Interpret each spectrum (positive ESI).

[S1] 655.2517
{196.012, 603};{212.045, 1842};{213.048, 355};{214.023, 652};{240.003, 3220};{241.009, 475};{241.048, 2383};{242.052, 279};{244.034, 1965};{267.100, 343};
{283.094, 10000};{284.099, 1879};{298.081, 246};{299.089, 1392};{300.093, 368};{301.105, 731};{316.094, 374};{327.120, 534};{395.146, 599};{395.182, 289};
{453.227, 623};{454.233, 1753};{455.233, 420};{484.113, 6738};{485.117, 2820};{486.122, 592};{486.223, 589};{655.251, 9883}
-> Ion C36H40NaO10+, likely [M+Na]+ of C36H40O10; structure open. RT 420 s.
Ranked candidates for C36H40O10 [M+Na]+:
0.15 COc1ccc2ccc(=O)oc2c1CC1OC2(C=Cc3c(cc4occc4c3OCC=C(C)CCC(O)C(C)(C)O)O2)OC1(C)C (in silico)
0.85 something else
Peak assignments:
212.045 C11H9NaO3+•
241.048 C12H10NaO4+
244.034 C11H9NaO5+•
283.094 C15H16NaO4+
299.089 C15H16NaO5+
301.105 C15H18NaO5+
327.120 C17H20NaO5+
484.113 C26H21NaO8+•
655.251 C36H40NaO10+ precursor

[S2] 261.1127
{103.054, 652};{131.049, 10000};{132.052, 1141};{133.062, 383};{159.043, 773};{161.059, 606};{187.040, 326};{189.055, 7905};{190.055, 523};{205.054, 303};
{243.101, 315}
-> [M+H]+ of C15H16O4; a weak lead is Isomeranzin, COc1ccc2ccc(=O)oc2c1CC(=O)C(C)C or something close to it. Likely class: Coumarins and derivatives. RT 395 s.
Ranked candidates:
0.13 Meranzin, COc1ccc2ccc(=O)oc2c1CC(O)C(C)(C)O as [M+H-H2O]+
0.09 Isomeranzin, COc1ccc2ccc(=O)oc2c1CC(=O)C(C)C as [M+H]+
0.08 Meranzin, COc1ccc2ccc(=O)oc2c1CC1OC1(C)C as [M+H]+
0.70 something else
Peak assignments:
103.054 C8H7+ (loss of C7H10O4)
131.049 C9H7O+ (loss of C6H10O3)
189.055 C11H9O3+ (loss of C4H8O)

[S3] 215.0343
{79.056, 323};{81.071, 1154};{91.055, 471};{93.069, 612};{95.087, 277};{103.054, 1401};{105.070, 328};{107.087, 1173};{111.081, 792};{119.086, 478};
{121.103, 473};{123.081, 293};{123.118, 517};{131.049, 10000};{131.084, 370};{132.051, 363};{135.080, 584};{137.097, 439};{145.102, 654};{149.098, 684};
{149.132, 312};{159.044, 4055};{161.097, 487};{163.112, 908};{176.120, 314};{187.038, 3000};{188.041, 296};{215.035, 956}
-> Tentative composition C12H7O4+. A better scan would help confirm this. RT 406 s.
Peak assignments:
131.049 C9H7O+ (loss of C3O3)
159.044 C10H7O2+ (loss of C2O2)
187.038 C11H7O3+ (loss of CO)
215.035 C12H7O4+ precursor

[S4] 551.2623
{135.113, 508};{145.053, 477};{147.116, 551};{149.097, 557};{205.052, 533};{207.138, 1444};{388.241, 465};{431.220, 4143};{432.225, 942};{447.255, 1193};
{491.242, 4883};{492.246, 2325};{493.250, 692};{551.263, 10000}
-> Ion C30H40NaO8+, likely [M+Na]+ of C30H40O8; structure open. RT 398 s.
Peak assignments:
149.097 C10H13O+
207.138 C13H19O2+
431.220 C26H32NaO4+ (loss of C4H8O4)
447.255 C29H35O4+ (loss of CH5NaO4)
491.242 C28H36NaO6+ (loss of C2H4O2)
551.263 C30H40NaO8+ precursor

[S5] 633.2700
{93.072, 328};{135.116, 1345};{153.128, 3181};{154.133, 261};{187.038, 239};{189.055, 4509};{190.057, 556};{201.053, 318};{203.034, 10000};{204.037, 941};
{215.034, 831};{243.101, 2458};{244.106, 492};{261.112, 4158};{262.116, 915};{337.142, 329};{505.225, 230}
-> Tentative composition C36H41O10+. RT 421 s.
Ranked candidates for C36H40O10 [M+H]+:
0.13 COc1ccc2ccc(=O)oc2c1CC(O)C(C)(C)OC(CCC(C)=CCOc1c2ccoc2cc2oc(=O)ccc12)C(C)(C)O (in silico)
0.87 something else
Peak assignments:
135.116 C10H15+
153.128 C10H17O+
189.055 C11H9O3+
203.034 C11H7O4+
215.034 C12H7O4+
243.101 C15H15O3+
261.112 C15H17O4+

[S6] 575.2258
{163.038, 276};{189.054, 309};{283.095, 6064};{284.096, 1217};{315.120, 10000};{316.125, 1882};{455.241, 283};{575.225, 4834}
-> Tentative composition C31H36NaO9+. RT 410 s.
Peak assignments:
283.095 C15H16NaO4+
315.120 C16H20NaO5+
575.225 C31H36NaO9+ precursor

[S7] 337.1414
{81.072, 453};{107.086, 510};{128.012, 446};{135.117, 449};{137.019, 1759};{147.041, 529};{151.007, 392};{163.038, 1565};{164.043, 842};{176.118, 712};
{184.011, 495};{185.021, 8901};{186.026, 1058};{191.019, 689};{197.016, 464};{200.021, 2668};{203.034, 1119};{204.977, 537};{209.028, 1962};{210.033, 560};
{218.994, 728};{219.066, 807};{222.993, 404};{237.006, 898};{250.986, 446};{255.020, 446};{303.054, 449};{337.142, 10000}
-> Likely Anisocoumarin h, CC(C)=CC(O)CC(C)=CCOc1ccc2ccc(=O)oc2c1 or a close isomer (C19H22O4, [M+Na]+). RT 384 s.
Peak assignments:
107.086 C8H11+
135.117 C10H15+
185.021 C9H6NaO3+ (loss of C10H16O)
203.034 C11H7O4+ (loss of C8H15Na)
219.066 C12H11O4+ (loss of C7H11Na)
337.142 C19H22NaO4+ precursor

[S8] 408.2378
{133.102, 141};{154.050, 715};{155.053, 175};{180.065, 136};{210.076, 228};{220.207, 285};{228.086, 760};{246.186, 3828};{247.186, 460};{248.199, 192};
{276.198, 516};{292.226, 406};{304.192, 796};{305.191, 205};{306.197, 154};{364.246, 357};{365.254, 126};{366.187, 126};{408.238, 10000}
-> Tentative formulas, best first: C22H34NO6+ (score 0.29, explains 62%). Neutral losses: C6H10O5 to 246.186. Fragments with one fitting formula: 154.050 C7H8NO3+. RT 423 s.

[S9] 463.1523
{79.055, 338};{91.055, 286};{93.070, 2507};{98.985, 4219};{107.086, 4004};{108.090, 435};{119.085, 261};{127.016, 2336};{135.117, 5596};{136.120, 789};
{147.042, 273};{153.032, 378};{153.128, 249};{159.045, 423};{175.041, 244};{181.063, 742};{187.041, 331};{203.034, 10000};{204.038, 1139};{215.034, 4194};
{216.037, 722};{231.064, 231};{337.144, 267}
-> Fragments with one fitting formula: 135.117 C10H15+, 107.086 C8H11+, 93.070 C7H9+. RT 390 s.

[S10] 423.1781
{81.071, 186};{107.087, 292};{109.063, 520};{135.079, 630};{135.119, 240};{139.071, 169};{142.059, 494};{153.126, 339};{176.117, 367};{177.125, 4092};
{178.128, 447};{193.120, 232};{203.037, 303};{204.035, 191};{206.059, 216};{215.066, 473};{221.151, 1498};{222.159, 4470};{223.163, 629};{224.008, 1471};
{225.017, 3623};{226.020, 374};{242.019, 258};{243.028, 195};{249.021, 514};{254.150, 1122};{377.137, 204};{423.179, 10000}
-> Ion C23H28NaO6+, likely [M+Na]+ of C23H28O6; structure open. Likely class: Coumarins and derivatives. RT 407 s.
Ranked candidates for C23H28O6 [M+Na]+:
0.30 CCOC(C)(C)C(O)CCC(C)=CCOc1c2ccoc2cc2oc(=O)ccc12
0.09 CCOC(CCC(C)=CCOc1c2occc2cc2ccc(=O)oc12)C(C)(C)O
0.06 CCOC(CCC(C)=CCOc1c2ccoc2cc2oc(=O)ccc12)C(C)(C)O (in silico)
0.55 something else
Peak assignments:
81.071 C6H9+
109.063 C5H10NaO+
135.079 C7H12NaO+
153.126 C8H18NaO+
177.125 C10H18NaO+
193.120 C10H18NaO2+
221.151 C12H22NaO2+
225.017 C11H6NaO4+ (loss of C12H22O2)
377.137 C21H22NaO5+ (loss of C2H6O)
423.179 C23H28NaO6+ precursor

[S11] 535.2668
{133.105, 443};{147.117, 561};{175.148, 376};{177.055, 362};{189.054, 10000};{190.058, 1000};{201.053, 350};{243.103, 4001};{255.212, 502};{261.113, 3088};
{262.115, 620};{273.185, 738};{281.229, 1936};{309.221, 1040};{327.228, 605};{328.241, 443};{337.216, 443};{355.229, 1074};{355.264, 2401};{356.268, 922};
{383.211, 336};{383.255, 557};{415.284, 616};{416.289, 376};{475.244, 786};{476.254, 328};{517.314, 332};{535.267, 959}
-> Tentative composition C30H40NaO7+. RT 432 s.
Peak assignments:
147.117 C11H15+
189.054 C11H9O3+
243.103 C15H15O3+
255.212 C19H27+
261.113 C15H17O4+
273.185 C18H25O2+
309.221 C22H29O+
337.216 C23H29O2+ (loss of C7H11NaO5)
355.264 C24H35O2+ (loss of C6H5NaO5)
535.267 C30H40NaO7+ precursor

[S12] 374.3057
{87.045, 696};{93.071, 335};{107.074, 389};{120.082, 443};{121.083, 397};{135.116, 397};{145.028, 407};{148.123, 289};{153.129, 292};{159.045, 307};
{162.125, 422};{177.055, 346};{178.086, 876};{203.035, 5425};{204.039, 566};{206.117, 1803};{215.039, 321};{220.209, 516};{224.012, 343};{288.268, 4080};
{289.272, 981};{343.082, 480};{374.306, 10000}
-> The ion is C24H40NO2+. A better scan would help confirm this. RT 401 s.

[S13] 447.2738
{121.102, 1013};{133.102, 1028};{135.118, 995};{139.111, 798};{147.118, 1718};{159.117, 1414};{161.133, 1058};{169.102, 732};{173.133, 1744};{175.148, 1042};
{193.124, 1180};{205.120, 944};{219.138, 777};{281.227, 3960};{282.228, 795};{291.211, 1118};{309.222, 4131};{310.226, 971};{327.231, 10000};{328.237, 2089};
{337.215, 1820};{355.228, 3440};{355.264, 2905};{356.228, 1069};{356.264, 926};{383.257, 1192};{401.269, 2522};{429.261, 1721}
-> Tentative composition C26H39O6+. RT 427 s.
Ranked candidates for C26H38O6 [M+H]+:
0.26 CCOC(=O)C1C2CC3C4(C)CCCC(C)(C(=O)O)C4CCC3(C=C2C(C)C)C1C(=O)O
0.74 something else
Peak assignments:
121.102 C9H13+
133.102 C10H13+
139.111 C9H15O+
147.118 C11H15+
159.117 C12H15+
161.133 C12H17+
169.102 C13H13+
173.133 C13H17+
175.148 C13H19+
219.138 C14H19O2+
281.227 C21H29+ (loss of C5H10O6)
309.222 C22H29O+ (loss of C4H10O5)
327.231 C22H31O2+ (loss of C4H8O4)
355.228 C23H31O3+ (loss of C3H8O3)
355.264 C24H35O2+ (loss of C2H4O4)
401.269 C25H37O4+ (loss of CH2O2)

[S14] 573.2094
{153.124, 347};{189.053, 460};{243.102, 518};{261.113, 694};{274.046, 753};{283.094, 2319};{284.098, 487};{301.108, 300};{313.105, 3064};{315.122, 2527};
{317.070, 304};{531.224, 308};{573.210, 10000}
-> Tentative composition C31H34NaO9+. A better scan would help confirm this. RT 427 s.
Peak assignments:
189.053 C9H10NaO3+
243.102 C15H15O3+
261.113 C15H17O4+
274.046 C12H11NaO6+•
283.094 C15H16NaO4+
301.108 C17H17O5+
313.105 C16H18NaO5+
315.122 C16H20NaO5+
573.210 C31H34NaO9+ precursor

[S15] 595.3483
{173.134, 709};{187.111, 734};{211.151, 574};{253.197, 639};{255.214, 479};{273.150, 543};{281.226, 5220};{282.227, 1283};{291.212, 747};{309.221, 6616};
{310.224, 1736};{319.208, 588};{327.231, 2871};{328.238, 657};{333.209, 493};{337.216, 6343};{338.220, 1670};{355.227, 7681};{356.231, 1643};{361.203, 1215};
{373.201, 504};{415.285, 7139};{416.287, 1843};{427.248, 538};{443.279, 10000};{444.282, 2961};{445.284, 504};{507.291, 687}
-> Ion C32H51O10+, likely [M+H]+ of C32H50O10; structure open. Another ion of the same compound would help confirm this. RT 380 s.
Peak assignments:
187.111 C13H15O+
273.150 C17H21O3+
281.226 C21H29+
291.212 C22H27+
309.221 C22H29O+
355.227 C23H31O3+
361.203 C21H29O5+
373.201 C22H29O5+
415.285 C26H39O4+ (loss of C6H12O6)
443.279 C27H39O5+ (loss of C5H12O5)

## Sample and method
Source given for the study: food metagenome
Instrument: maXis
Preparation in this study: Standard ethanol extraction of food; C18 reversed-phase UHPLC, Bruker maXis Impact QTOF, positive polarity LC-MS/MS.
Sample: method: C18 UHPLC, positive mode, maXis Impact; extract: ethanol; material: Grapefruit_peel
Dataset: GFOP - Food - plate26 fruit/veg mixed
